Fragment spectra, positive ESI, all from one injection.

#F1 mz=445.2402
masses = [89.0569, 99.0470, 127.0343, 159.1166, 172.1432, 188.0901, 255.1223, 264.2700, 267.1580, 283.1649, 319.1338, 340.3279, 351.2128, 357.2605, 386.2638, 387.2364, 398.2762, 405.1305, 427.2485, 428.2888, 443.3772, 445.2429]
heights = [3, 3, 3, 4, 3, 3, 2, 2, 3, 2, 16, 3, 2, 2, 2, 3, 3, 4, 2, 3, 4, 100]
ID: Ion formula C20H38NaO9+; adduct and structure open. This scan alone may not settle the call. Retention time: 298 s.

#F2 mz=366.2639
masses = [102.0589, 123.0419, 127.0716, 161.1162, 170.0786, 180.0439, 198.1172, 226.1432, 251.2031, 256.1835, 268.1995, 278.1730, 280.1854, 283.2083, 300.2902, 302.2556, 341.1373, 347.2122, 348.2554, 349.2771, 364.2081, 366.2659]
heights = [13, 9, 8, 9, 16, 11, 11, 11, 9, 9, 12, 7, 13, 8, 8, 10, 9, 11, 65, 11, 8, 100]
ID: Best ion formula, uncertain: C21H36NO4+. Retention time: 300 s.

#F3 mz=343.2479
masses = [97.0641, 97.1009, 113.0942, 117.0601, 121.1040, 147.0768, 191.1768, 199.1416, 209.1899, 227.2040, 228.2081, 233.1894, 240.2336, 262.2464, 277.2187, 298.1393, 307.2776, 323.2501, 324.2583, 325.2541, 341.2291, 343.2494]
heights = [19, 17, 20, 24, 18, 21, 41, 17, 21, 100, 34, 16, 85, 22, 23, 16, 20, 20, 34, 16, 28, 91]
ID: Best ion formula, uncertain: C19H35O5+. This scan alone may not settle the call. Some main peaks are unassigned, so the spectrum may be mixed. Retention time: 308 s.

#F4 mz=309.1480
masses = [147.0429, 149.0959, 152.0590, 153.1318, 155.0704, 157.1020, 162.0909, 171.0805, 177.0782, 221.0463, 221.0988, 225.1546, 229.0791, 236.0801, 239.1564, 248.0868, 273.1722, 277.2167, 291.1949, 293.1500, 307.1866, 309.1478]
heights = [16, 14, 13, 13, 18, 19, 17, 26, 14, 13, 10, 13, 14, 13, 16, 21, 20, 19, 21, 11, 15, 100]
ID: Best ion formula, uncertain: C20H21O3+. Some main peaks are unassigned, so the spectrum may be mixed. Retention time: 289 s.

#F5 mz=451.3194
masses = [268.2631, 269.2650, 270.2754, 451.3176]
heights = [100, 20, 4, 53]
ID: Best ion formula, uncertain: C22H47N2O5S+. Retention time: 309 s.
Chance of each structure for C22H46N2O5S [M+H]+: CCCCCCCCCCCCCC(=O)NCCC[N+](C)(C)CC(O)CS(=O)(=O)[O-] 22%; not listed 78%
Peak formulas, by exact mass: 451.3176: C22H47N2O5S+ (precursor); 268.2631: C17H34NO+

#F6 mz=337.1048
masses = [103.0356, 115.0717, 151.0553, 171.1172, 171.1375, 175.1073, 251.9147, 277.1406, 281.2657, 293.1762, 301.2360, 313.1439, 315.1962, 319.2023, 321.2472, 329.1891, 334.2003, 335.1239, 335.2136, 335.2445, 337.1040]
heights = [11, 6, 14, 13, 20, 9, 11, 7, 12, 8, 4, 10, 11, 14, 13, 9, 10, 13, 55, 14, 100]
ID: Ion formula C18H18NaO5+; adduct and structure open. Another ion of the same compound would help confirm this. Retention time: 296 s.

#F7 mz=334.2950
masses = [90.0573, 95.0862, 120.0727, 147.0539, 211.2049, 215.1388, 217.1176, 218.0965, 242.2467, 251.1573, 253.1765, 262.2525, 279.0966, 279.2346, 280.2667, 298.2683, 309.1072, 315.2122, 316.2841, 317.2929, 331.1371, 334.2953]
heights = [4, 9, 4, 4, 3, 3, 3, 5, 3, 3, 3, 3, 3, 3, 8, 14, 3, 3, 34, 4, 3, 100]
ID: Likely formula C18H39NO4 ([M+H]+, ion C18H40NO4+). Retention time: 301 s.

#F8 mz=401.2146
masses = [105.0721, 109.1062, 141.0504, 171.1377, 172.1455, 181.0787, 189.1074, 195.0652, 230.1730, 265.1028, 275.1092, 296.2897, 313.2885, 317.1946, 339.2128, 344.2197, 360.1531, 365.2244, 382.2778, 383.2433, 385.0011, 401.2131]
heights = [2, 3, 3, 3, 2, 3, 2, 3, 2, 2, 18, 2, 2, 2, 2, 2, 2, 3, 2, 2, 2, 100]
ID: Best ion formula, uncertain: C18H34NaO8+. This scan alone may not settle the call. Retention time: 298 s.

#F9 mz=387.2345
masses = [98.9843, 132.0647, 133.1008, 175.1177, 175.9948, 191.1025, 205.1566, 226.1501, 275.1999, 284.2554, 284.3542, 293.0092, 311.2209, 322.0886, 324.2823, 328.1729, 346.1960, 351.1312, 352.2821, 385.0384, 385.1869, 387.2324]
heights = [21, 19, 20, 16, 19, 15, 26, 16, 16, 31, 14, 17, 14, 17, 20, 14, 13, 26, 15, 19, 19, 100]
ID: Ion formula C18H36NaO7+; adduct and structure open. Another ion of the same compound would help confirm this. Retention time: 296 s.

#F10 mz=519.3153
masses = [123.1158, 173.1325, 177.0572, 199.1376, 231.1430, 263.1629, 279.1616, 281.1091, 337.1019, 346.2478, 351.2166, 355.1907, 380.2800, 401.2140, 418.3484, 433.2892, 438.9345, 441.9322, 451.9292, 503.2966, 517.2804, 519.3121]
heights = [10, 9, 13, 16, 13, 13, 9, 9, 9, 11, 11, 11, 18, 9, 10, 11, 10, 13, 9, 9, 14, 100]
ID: Ion formula C24H48NaO10+; adduct and structure open. Another ion of the same compound would help confirm this. Retention time: 301 s.

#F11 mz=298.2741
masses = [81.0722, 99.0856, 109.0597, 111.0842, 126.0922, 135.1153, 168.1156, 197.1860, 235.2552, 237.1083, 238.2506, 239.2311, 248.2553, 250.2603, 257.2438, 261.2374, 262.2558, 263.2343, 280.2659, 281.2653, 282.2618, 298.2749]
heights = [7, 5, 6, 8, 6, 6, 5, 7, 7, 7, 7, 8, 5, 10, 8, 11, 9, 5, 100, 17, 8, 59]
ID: Ion formula C18H36NO2+; adduct and structure open. Retention time: 291 s.

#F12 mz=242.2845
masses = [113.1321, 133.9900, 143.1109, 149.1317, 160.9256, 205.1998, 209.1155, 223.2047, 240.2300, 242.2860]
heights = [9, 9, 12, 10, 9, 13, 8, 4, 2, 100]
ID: Best ion formula, uncertain: C16H36N+. Retention time: 305 s.

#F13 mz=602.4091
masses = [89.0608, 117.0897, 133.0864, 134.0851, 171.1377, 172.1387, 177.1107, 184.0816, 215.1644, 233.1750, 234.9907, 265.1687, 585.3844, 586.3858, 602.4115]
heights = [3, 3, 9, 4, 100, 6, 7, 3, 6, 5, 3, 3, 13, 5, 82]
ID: Tentatively CCCCCCCC(=O)OCCOCCOCCOCCOCCOCCOCCOCCOCCOCCO (C28H56O12, [M+NH4]+). Retention time: 301 s.
Chance of each structure for C28H56O12 [M+NH4]+: CCCCCCCC(=O)OCCOCCOCCOCCOCCOCCOCCOCCOCCOCCO 54%; CCCCC(CC)C(=O)OCCOCCOCCOCCOCCOCCOCCOCCOCCOCCO 19%; not listed 27%
Peak formulas, by exact mass: 602.4115: C28H60NO12+ (precursor); 585.3844: C28H57O12+ (NH3 lost); 233.1750: C12H25O4+; 215.1644: C12H23O3+; 177.1107: C8H17O4+; 171.1377: C10H19O2+; 133.0864: C6H13O3+

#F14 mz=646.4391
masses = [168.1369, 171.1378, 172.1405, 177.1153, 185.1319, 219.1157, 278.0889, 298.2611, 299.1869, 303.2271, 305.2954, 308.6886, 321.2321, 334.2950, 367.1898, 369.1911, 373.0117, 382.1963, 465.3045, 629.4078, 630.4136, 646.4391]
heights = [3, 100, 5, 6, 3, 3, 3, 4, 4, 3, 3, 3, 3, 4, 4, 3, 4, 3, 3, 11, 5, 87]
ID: Best ion formula, uncertain: C30H64NO13+. Another ion of the same compound would help confirm this. Retention time: 302 s.
Peak formulas, by exact mass: 646.4391: C30H64NO13+ (precursor); 629.4078: C30H61O13+ (NH3 lost); 334.2950: C18H40NO4+; 171.1378: C10H19O2+

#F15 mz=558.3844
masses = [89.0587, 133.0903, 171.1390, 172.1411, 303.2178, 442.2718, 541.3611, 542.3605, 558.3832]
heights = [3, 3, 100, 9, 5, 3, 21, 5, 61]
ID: [M+NH4]+ of C26H52O11, probably CCCCCCCC(=O)OCCOCCOCCOCCOCCOCCOCCOCCOCCO. Class: Fatty Acyls. Retention time: 301 s.
Chance of each structure for C26H52O11 [M+NH4]+: CCCCCCCC(=O)OCCOCCOCCOCCOCCOCCOCCOCCOCCO 71%; CCCCC(CC)C(=O)OCCOCCOCCOCCOCCOCCOCCOCCOCCO 5%; not listed 24%
Peak formulas, by exact mass: 558.3832: C26H56NO11+ (precursor); 541.3611: C26H53O11+ (NH3 lost); 303.2178: C16H31O5+ (piece *CCOCCOCCOCCOC(=O)CCCCCCC); 171.1390: C10H19O2+ (piece *CCOC(=O)CCCCCCC)

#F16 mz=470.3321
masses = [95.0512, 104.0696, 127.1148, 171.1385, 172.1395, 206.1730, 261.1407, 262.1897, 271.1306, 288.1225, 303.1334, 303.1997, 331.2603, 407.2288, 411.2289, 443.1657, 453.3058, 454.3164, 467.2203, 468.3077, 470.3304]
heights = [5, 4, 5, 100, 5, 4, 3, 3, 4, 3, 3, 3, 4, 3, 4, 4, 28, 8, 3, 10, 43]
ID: Best ion formula, uncertain: C22H48NO9+. Another ion of the same compound would help confirm this. Retention time: 298 s.
Peak formulas, by exact mass: 470.3304: C22H48NO9+ (precursor); 453.3058: C22H45O9+ (NH3 lost); 206.1730: C10H24NO3+; 171.1385: C10H19O2+

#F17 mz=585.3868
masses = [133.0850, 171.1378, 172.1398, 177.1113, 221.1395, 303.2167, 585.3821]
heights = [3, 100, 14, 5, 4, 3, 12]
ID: Best ion formula, uncertain: C28H57O12+. This scan alone may not settle the call. Retention time: 301 s.
Chance of each structure for C28H56O12 [M+H]+: CCCCCCCC(=O)OCCOCCOCCOCCOCCOCCOCCOCCOCCOCCO 7%; CCCCC(CC)C(=O)OCCOCCOCCOCCOCCOCCOCCOCCOCCOCCO 4%; not listed 89%
Peak formulas, by exact mass: 585.3821: C28H57O12+ (precursor); 221.1395: C10H21O5+; 177.1113: C8H17O4+; 171.1378: C10H19O2+

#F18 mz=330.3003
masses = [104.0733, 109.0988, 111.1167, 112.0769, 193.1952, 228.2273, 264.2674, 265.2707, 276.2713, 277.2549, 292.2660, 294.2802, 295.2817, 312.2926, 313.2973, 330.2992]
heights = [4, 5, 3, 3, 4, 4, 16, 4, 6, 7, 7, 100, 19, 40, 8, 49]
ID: Ion formula C19H40NO3+; adduct and structure open. This scan alone may not settle the call. Retention time: 305 s.
Peak formulas, by exact mass: 330.2992: C19H40NO3+ (precursor); 294.2802: C19H36NO+ (2 H2O lost); 264.2674: C18H34N+ (CH6O3 lost)

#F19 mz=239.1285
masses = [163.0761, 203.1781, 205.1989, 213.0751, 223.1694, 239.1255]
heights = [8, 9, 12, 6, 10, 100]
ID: Best ion formula, uncertain: C13H19O4+. This scan alone may not settle the call. Retention time: 290 s.

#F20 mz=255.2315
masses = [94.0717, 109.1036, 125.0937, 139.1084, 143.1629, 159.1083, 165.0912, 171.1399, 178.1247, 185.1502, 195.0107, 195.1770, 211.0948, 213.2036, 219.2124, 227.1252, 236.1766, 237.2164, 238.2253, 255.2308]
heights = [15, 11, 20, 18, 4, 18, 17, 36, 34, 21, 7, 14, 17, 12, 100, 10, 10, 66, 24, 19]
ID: Likely formula C16H30O2 ([M+H]+, ion C16H31O2+). Some main peaks are unassigned, so the spectrum may be mixed. Retention time: 294 s.

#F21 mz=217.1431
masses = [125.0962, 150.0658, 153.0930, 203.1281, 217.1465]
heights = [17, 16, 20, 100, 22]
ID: Likely formula C11H20O4 ([M+H]+, ion C11H21O4+). This scan alone may not settle the call. Retention time: 293 s.
Chance of each structure for C11H20O4 [M+H]+: Dimethyl azelate, COC(=O)CCCCCCCC(=O)OC 37%; Undecanedioic acid, O=C(O)CCCCCCCCCC(=O)O 5%; 10-Methoxy-10-oxodecanoic acid, COC(=O)CCCCCCCCC(=O)O 4%; not listed 54%
Peak formulas, by exact mass: 203.1281: C10H19O4+ (CH2 lost); 125.0962: C8H13O+ (C3H8O3 lost)

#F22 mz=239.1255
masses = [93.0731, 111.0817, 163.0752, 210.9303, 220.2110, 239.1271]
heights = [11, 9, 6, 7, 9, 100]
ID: Best ion formula, uncertain: C11H20NaO4+. This scan alone may not settle the call. Retention time: 292 s.

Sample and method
Source: Homo sapiens
Acquired on: maXis
Preparation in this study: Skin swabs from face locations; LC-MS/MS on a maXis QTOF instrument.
Run details: material: facial skin swab; time: day 14, 0 hours after use; treatment: Colgate facial cleanser
Title: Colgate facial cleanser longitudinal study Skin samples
Keywords: Facial cleanser, skin, temporal
